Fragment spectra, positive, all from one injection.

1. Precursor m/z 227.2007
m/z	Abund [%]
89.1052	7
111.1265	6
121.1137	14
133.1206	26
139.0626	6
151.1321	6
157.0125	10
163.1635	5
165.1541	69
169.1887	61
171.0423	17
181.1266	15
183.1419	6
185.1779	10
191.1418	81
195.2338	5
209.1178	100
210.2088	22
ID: Tentative composition C14H27O2+. A better scan would help confirm this. Much of the strong signal is not assigned to this ion. RT = 16.4 min

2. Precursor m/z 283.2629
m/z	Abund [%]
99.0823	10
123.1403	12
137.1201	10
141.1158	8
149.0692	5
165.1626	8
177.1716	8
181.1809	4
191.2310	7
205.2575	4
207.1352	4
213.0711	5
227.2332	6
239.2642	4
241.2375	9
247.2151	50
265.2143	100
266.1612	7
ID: Tentative composition C18H35O2+. Much of the strong signal is not assigned to this ion. RT = 16.3 min

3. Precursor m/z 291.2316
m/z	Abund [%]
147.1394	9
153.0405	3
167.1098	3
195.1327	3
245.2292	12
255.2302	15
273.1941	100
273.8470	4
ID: Ion formula C19H31O2+; adduct and structure open. A better scan would help confirm this. Much of the strong signal is not assigned to this ion. RT = 16.2 min

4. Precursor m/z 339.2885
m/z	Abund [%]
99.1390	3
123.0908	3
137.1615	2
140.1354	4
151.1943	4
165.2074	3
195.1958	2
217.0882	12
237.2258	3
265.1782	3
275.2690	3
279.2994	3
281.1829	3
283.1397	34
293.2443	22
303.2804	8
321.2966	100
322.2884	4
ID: Ion formula C21H39O3+; adduct and structure open. A better scan would help confirm this. Much of the strong signal is not assigned to this ion. RT = 16.5 min

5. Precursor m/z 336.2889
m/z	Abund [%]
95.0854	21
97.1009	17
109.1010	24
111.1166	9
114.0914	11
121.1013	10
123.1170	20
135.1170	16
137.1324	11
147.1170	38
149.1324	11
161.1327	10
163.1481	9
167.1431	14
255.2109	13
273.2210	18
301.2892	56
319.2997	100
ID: Ion formula C21H38NO2+; adduct and structure open. RT = 16.6 min.
Peak formulas, by exact mass: 273.2210: C19H29O+ | 255.2109: C19H27+ | 167.1431: C11H19O+ | 163.1481: C12H19+ | 161.1327: C12H17+ | 149.1324: C11H17+ | 147.1170: C11H15+ | 137.1324: C10H17+ | 135.1170: C10H15+ | 123.1170: C9H15+ | 121.1013: C9H13+ | 111.1166: C8H15+ | 109.1010: C8H13+ | 97.1009: C7H13+ | 95.0854: C7H11+

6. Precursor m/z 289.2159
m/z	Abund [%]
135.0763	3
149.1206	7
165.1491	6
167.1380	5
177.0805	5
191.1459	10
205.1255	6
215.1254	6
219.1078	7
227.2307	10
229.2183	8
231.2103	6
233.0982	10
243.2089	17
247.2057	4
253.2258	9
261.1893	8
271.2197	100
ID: Tentative composition C19H29O2+. Much of the strong signal is not assigned to this ion. RT = 17.0 min

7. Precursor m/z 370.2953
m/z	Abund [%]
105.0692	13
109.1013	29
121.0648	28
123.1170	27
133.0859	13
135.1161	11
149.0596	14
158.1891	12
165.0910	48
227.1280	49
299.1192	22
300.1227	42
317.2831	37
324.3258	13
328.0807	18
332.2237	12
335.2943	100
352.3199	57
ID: Fragments with one fitting formula: 133.0859 C6H13O3+, 123.1170 C9H15+, 121.0648 C8H9O+, 109.1013 C8H13+, 105.0692 C8H9+. RT = 16.4 min

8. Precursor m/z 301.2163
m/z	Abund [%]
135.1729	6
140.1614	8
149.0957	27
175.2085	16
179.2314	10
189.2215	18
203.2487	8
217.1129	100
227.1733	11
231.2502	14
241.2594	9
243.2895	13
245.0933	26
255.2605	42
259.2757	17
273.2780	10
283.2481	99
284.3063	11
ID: Ion formula C20H29O2+; adduct and structure open. A better scan would help confirm this. Much of the strong signal is not assigned to this ion. RT = 16.7 min

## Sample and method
Organism: Homo sapiens
Instrument: LTQ Orbitrap Velos
Sample: method: lipidomics, positive mode, HSS T3 column, LTQ Orbitrap Velos; extract: MPLEx chloroform phase (lipids); time: 36 h; material: primary human microvascular endothelial cells; treatment: icMERS-CoV infection
Data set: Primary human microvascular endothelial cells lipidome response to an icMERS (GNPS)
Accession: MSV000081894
